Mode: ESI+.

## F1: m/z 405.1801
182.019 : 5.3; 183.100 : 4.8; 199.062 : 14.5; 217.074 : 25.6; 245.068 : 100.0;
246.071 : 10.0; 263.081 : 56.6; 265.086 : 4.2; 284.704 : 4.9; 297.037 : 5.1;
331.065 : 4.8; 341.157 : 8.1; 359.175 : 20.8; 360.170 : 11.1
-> Ion formula probably C24H25N2O4+. A better scan would help confirm this. Confidence 0.77. Retention 89 s.
Assigned peaks: m/z 183.100 C10H15O3+; m/z 217.074 C15H9N2+; m/z 245.068 C16H9N2O+; m/z 263.081 C16H11N2O2+; m/z 359.175 C23H23N2O2+

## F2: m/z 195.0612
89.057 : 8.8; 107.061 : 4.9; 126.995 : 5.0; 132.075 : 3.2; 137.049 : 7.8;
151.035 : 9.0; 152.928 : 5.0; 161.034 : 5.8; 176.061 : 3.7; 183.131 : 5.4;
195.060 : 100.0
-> Ion formula probably C8H12NaO4+. A better scan would help confirm this. Retention 114 s.

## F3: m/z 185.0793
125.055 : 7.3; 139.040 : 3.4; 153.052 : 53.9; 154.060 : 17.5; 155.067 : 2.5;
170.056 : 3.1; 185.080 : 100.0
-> The ion is C9H13O4+. A better scan would help confirm this. Retention 134 s.

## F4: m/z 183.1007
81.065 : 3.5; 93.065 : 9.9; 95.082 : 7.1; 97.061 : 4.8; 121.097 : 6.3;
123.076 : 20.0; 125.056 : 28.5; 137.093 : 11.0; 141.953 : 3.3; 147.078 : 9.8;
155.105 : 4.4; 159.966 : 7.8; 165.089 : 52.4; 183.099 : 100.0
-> Ion formula probably C10H15O3+. Retention 127 s.

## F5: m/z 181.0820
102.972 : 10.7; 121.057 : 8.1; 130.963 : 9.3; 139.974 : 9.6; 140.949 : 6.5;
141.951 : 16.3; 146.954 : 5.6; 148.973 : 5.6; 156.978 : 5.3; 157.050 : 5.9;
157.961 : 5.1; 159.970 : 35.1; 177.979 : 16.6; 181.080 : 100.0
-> Reads as inorganic or metal-containing ion. A better scan would help confirm this. Confidence 0.69. Retention 102 s.

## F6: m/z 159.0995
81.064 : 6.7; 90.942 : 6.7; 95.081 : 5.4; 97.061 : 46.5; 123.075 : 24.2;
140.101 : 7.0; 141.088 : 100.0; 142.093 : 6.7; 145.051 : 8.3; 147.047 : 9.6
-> Ion formula probably C6H16NaO3+. Another ion of the same compound would help confirm this. Confidence 0.62. Retention 106 s.
Assigned peaks: m/z 97.061 C4H10NaO+; m/z 141.088 C6H14NaO2+

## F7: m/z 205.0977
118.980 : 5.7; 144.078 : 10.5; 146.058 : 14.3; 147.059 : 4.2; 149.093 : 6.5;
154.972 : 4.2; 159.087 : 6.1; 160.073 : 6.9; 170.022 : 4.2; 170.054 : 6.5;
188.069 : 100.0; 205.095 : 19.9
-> Likely Tryptophan, NC(Cc1c[nH]c2ccccc12)C(=O)O (C11H12N2O2, [M+H]+). Class: Indoles and derivatives. A better scan would help confirm this. Confidence 0.72. Retention 82 s.
Possible structures for C11H12N2O2 [M+H]+ (probability): Tryptophan, NC(Cc1c[nH]c2ccccc12)C(=O)O 0.72; something else 0.28
Assigned peaks: m/z 146.058 C9H8NO+; m/z 188.069 C11H10NO2+; m/z 205.095 C11H13N2O2+ (precursor)

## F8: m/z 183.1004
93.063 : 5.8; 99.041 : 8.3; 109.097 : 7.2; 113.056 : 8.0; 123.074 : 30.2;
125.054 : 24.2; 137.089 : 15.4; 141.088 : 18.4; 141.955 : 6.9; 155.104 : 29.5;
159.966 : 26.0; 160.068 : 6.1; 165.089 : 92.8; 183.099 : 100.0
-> Ion formula probably C10H15O3+. Confidence 0.81. Retention 126 s.
Assigned peaks: m/z 155.104 C9H15O2+; m/z 165.089 C10H13O2+; m/z 183.099 C10H15O3+ (precursor)

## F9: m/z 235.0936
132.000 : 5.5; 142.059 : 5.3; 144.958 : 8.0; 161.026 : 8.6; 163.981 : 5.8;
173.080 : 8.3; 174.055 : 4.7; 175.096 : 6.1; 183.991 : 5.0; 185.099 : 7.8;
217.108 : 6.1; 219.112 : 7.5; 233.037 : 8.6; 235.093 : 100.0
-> Ion formula probably C11H16NaO4+. Another ion of the same compound would help confirm this. Retention 133 s.

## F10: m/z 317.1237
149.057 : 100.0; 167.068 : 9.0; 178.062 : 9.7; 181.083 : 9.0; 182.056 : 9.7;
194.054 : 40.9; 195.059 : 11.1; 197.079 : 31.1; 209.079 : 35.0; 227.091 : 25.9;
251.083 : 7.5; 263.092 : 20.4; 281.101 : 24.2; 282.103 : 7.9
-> Ion C14H21O8+, likely [M+H]+ of C14H20O8; structure open. Some main peaks are unassigned, so the spectrum may be mixed. Retention 138 s.

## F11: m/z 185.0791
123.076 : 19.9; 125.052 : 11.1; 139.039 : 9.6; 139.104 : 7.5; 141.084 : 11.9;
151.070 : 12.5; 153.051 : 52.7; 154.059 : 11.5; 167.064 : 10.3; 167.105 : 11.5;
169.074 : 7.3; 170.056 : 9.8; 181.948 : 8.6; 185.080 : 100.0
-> The ion is C9H13O4+. A better scan would help confirm this. Some main peaks are unassigned, so the spectrum may be mixed. Retention 138 s.

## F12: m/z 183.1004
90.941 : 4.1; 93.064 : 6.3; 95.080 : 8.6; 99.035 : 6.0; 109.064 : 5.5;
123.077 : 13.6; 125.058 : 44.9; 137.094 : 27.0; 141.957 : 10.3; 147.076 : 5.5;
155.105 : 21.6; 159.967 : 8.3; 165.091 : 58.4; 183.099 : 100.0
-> Ion formula probably C10H15O3+. Confidence 0.81. Retention 125 s.
Assigned peaks: m/z 109.064 C7H9O+; m/z 125.058 C7H9O2+; m/z 137.094 C9H13O+; m/z 155.105 C9H15O2+; m/z 165.091 C10H13O2+; m/z 183.099 C10H15O3+ (precursor)

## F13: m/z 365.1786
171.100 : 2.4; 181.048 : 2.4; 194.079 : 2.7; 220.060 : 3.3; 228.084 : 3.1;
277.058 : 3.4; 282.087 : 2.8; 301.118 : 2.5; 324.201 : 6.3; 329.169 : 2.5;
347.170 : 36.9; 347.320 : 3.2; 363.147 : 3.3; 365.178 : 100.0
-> Tentative formulas, best first: C17H25N4O5+ (score 0.08, explains 58%). Retention 133 s.

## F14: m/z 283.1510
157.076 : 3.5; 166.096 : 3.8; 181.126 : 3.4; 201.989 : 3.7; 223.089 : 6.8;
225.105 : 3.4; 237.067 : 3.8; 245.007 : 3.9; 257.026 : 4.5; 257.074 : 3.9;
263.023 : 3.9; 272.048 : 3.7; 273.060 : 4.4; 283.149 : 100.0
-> Ion formula probably C15H23O5+. A better scan would help confirm this. Retention 127 s.

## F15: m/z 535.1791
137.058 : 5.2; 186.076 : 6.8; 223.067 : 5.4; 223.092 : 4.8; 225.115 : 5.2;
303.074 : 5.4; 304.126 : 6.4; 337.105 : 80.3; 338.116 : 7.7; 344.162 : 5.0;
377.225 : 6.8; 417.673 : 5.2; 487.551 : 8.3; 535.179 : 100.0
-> Ion formula probably C25H26F3N4O6+. A better scan would help confirm this. Confidence 0.77. Retention 120 s.

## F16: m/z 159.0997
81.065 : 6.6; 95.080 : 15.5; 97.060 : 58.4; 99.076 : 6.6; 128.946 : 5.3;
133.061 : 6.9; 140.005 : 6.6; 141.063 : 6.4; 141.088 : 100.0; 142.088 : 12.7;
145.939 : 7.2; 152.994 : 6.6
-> Ion formula probably C8H15O3+. A better scan would help confirm this. Retention 105 s.

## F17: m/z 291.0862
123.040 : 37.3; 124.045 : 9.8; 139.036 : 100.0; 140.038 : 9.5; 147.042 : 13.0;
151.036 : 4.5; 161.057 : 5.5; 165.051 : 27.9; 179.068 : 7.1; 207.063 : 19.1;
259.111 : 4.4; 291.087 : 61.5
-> The ion is C15H15O6+. A better scan would help confirm this. Some main peaks are unassigned, so the spectrum may be mixed. Retention 125 s.

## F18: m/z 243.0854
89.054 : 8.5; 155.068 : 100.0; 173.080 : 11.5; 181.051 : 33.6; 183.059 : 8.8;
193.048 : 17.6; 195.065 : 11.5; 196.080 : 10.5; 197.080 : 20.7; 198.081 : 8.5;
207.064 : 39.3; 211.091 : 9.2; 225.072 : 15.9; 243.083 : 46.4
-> Ion formula probably C11H15O6+. Confidence 0.89. Retention 115 s.
Possible structures for C11H14O6 [M+H]+ (probability): 2,3-dihydroxy-1-(4-hydroxy-3,5-dimethoxyphenyl)propan-1-one, COc1cc(C(=O)C(O)CO)cc(OC)c1O 0.29; CC1CC(=O)C(=C(O)CCCC(=O)O)C(=O)O1 0.05; something else 0.66
Assigned peaks: m/z 155.068 C8H11O3+; m/z 173.080 C8H13O4+; m/z 193.048 C10H9O4+; m/z 195.065 C10H11O4+; m/z 197.080 C10H13O4+; m/z 207.064 C11H11O4+; m/z 243.083 C11H15O6+ (precursor)

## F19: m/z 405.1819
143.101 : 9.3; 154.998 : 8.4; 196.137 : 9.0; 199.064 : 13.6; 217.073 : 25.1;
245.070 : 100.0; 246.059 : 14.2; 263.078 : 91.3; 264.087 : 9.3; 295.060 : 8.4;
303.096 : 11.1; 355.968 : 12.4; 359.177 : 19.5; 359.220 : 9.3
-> Ion formula probably C24H25N2O4+. A better scan would help confirm this. Confidence 0.79. Retention 88 s.
Assigned peaks: m/z 217.073 C15H9N2+; m/z 245.070 C16H9N2O+; m/z 263.078 C16H11N2O2+; m/z 359.177 C23H23N2O2+

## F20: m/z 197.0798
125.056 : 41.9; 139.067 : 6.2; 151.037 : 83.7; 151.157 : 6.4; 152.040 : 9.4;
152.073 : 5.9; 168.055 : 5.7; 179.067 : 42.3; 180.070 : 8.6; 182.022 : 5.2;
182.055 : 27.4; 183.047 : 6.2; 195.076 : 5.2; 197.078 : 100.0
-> Tentatively beta-Hydroxypropiovanillone, COc1cc(C(=O)CCO)ccc1O (C10H12O4, [M+H]+). A better scan would help confirm this. Confidence 0.54. Retention 137 s.
Possible structures for C10H12O4 [M+H]+ (probability): beta-Hydroxypropiovanillone, COc1cc(C(=O)CCO)ccc1O 0.54; 3-hydroxy-1-(3-hydroxy-4-methoxyphenyl)propan-1-one, COc1ccc(C(=O)CCO)cc1O 0.03; something else 0.43
Assigned peaks: m/z 151.037 C8H7O3+

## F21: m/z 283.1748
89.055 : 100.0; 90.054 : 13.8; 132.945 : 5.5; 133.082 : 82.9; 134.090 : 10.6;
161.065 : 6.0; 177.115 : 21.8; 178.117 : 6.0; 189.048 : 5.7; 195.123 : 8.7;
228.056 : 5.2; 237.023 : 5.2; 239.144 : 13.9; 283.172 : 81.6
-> The ion is C12H27O7+. A better scan would help confirm this. Some main peaks are unassigned, so the spectrum may be mixed. Retention 131 s.

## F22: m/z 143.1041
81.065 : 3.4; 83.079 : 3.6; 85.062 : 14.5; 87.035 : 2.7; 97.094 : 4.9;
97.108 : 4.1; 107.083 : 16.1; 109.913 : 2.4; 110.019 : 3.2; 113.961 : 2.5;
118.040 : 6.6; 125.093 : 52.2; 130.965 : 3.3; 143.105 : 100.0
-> Ion formula probably C6H16NaO2+. Another ion of the same compound would help confirm this. Confidence 0.82. Retention 87 s.
Assigned peaks: m/z 125.093 C6H14NaO+; m/z 143.105 C6H16NaO2+ (precursor)

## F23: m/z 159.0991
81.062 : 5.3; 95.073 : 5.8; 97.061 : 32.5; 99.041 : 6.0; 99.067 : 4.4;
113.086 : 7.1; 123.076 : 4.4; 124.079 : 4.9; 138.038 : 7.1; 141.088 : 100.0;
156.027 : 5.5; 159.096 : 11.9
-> Ion formula probably C6H16NaO3+. Another ion of the same compound would help confirm this. Confidence 0.61. Retention 106 s.
Assigned peaks: m/z 97.061 C4H10NaO+; m/z 99.041 C3H8NaO2+; m/z 141.088 C6H14NaO2+

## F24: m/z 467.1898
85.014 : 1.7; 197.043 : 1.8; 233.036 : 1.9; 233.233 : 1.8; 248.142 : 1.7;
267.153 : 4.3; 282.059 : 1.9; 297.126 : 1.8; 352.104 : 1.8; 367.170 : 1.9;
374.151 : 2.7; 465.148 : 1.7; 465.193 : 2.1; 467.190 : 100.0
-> Ion formula probably C21H32NaO10+. Another ion of the same compound would help confirm this. Retention 129 s.

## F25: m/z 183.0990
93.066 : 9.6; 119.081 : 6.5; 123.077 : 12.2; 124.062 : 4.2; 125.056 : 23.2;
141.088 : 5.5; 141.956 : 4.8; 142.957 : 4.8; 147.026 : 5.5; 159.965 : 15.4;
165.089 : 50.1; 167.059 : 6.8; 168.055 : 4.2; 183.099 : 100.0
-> Ion formula probably C8H16NaO3+. Confidence 0.51. Retention 129 s.
Assigned peaks: m/z 123.077 C6H12NaO+; m/z 125.056 C5H10NaO2+; m/z 141.088 C6H14NaO2+; m/z 165.089 C8H14NaO2+; m/z 183.099 C8H16NaO3+ (precursor)

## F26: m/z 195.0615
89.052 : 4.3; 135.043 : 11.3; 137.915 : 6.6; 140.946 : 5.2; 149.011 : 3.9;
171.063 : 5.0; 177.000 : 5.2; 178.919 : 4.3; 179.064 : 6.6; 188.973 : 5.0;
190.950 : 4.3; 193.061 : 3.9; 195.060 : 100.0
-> Ion formula probably C8H12NaO4+. A better scan would help confirm this. Retention 112 s.

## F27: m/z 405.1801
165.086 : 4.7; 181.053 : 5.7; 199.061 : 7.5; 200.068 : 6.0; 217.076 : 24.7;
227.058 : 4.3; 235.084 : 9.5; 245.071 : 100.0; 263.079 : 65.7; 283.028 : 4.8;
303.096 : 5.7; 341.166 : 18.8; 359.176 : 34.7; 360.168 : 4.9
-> Ion formula probably C24H25N2O4+. A better scan would help confirm this. Confidence 0.73. Retention 91 s.
Assigned peaks: m/z 165.086 C5H13N2O4+; m/z 200.068 C12H10NO2+; m/z 217.076 C15H9N2+; m/z 235.084 C15H11N2O+; m/z 245.071 C16H9N2O+; m/z 263.079 C16H11N2O2+; m/z 341.166 C23H21N2O+; m/z 359.176 C23H23N2O2+

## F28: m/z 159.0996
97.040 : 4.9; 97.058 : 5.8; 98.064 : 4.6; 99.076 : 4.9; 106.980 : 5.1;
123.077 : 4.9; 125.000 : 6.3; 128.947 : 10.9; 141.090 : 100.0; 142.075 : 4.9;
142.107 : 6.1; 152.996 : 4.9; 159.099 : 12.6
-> Ion C8H15O3+, likely [M+H]+ of C8H14O3; structure open. A better scan would help confirm this. Confidence 0.90. Retention 104 s.
Assigned peaks: m/z 141.090 C8H13O2+

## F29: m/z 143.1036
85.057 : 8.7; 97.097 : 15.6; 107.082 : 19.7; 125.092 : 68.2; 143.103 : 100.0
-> Ion formula probably C6H16NaO2+. Another ion of the same compound would help confirm this. Confidence 0.82. Retention 88 s.
Assigned peaks: m/z 125.092 C6H14NaO+; m/z 143.103 C6H16NaO2+ (precursor)

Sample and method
Species: Homo sapiens
Acquired on: maXis
This injection: material: skin; clinical group: healthy
Dataset: DrugMetabolism
Accession: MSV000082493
